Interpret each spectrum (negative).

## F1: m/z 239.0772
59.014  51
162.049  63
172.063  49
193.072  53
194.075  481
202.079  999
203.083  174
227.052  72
Fragment formulas: 193.072 C7H13O6-, 59.014 C2H3O2-. Tentative composition C8H15O8-. Some main peaks are unassigned, so the spectrum may be mixed. Retention time: 117 s. Collision energy 40.

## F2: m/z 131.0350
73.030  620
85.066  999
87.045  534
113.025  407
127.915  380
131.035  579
Precursor loses H2O to 113.025, CO2 to 87.045. Peaks explained: 113.025 C5H5O3-, 87.045 C4H7O2-, 73.030 C3H5O2-. Ion C5H7O4-, likely [M-H]- of C5H8O4; structure open. Retention time: 117 s. Collision energy 40.
Possible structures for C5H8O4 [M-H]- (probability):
- 3-hydroxy-2-methyl-4-oxobutanoic acid, CC(C(=O)O)C(O)C=O: 37%
- Glutaric acid, O=C(O)CCCC(=O)O: 7%
- something else: 56%

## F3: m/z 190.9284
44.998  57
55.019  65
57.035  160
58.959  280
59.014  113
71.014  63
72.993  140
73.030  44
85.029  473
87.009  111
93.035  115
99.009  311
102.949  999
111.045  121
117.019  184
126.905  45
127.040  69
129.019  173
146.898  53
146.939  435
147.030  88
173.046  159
Precursor loses CO2 to 146.939. No confident formula. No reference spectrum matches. The spectrum may be mixed. Retention time: 118 s. Collision energy 40.

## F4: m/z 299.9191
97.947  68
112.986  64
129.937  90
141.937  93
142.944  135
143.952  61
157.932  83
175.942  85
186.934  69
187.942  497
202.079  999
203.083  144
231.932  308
Likely inorganic or metal-containing ion. Retention time: 119 s. Collision energy 40.

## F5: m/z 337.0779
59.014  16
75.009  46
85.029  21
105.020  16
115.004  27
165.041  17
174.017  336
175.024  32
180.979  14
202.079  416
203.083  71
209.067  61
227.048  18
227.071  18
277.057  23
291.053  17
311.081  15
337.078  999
Tentative composition C12H17O11-. Retention time: 119 s. Collision energy 40.

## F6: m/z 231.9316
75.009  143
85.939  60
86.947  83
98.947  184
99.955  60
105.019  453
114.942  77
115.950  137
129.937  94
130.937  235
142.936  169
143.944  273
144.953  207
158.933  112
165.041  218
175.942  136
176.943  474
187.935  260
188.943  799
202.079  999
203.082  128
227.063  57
Likely inorganic or metal-containing ion. Retention time: 119 s. Collision energy 40.

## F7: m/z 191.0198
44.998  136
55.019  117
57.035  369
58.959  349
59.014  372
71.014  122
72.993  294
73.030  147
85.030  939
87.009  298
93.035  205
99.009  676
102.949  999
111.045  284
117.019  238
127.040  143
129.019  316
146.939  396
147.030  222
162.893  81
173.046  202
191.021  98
Assigned ions: 129.019 C5H5O4-, 99.009 C4H3O3-, 87.009 C3H3O3-, 85.030 C4H5O2-, 59.014 C2H3O2-, 57.035 C3H5O-. Ion C6H7O7-, likely [M-H]- of C6H8O7; structure open. The spectrum may be mixed. Retention time: 119 s. Collision energy 40.
Possible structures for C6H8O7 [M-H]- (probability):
- 2,5-didehydro-gluconic acid, O=C(O)C(=O)C(O)C(O)C(=O)CO: 13%
- Citric acid, O=C(O)CC(O)(CC(=O)O)C(=O)O: 13%
- Glucaro-1,4-lactone, O=C1OC(C(O)C(=O)O)C(O)C1O: 9%
- 3-hydroxypropane-1,1,3-tricarboxylic acid, O=C(O)C(O)CC(C(=O)O)C(=O)O: 7%
- something else: 58%

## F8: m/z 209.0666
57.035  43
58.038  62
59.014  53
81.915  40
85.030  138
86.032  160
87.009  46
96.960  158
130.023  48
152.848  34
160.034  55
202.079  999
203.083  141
Main product ions: 87.009 C3H3O3-, 85.030 C4H5O2-, 59.014 C2H3O2-. Tentative composition C7H13O7-. Some main peaks are unassigned, so the spectrum may be mixed. Retention time: 120 s. Collision energy 40.

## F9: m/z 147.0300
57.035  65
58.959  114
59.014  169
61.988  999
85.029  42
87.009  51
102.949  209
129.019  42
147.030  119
Fragment formulas: 59.014 C2H3O2-, 57.035 C3H5O-. Composition C5H7O5-; not identified further. Some main peaks are unassigned, so the spectrum may be mixed. The spectrum may be mixed. Retention time: 120 s. Collision energy 40.

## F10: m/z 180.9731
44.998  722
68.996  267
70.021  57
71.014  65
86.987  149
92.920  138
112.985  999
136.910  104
[M-H+HCOONa]- of C2HF3O2, probably Trifluoroacetic acid, O=C(O)C(F)(F)F. Another ion of the same compound would help confirm this. Retention time: 120 s. Collision energy 40.

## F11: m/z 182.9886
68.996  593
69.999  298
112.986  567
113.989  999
Peaks explained: 112.986 C2F3O2-, 68.996 CF3-. Tentative composition C3HF6O2-. Some main peaks are unassigned, so the spectrum may be mixed. Retention time: 121 s. Collision energy 40.

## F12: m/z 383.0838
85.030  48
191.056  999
Fragments: 191.056 C7H11O6-, 85.030 C4H5O2-. Tentative composition C13H19O13-. The spectrum may be mixed. Retention time: 122 s. Collision energy 40.

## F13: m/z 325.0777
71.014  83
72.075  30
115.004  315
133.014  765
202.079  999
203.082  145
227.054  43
Composition C11H17O11-; not identified further. A better scan would help confirm this. Some main peaks are unassigned, so the spectrum may be mixed. Retention time: 123 s. Collision energy 40.

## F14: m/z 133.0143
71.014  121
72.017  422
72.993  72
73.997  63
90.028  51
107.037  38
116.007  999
Composition C4H5O5-; not identified further. Some main peaks are unassigned, so the spectrum may be mixed. Retention time: 124 s. Collision energy 40.

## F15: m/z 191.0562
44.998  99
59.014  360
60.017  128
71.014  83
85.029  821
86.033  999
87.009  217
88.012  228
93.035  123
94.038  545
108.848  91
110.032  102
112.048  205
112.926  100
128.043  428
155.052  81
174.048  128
Precursor loses C5H8O4 to 59.014. Fragments: 93.035 C6H5O-, 87.009 C3H3O3-, 85.029 C4H5O2-, 59.014 C2H3O2-. Composition C7H11O6-; not identified further. Some main peaks are unassigned, so the spectrum may be mixed. Retention time: 125 s. Collision energy 40.

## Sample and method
Instrument: Thermo Orbitrap Exploris 240
Run details: run type: pooled QC; material: Plant; chromatography: HILIC; Acquity BEH (50 mm length × 2.1 mm i.d. 1.7 µm particle size); treatment factor: No Treatment; tissue factor: Pooled Sample
Data set: Untargeted analysis of Gastrolobium bilobum
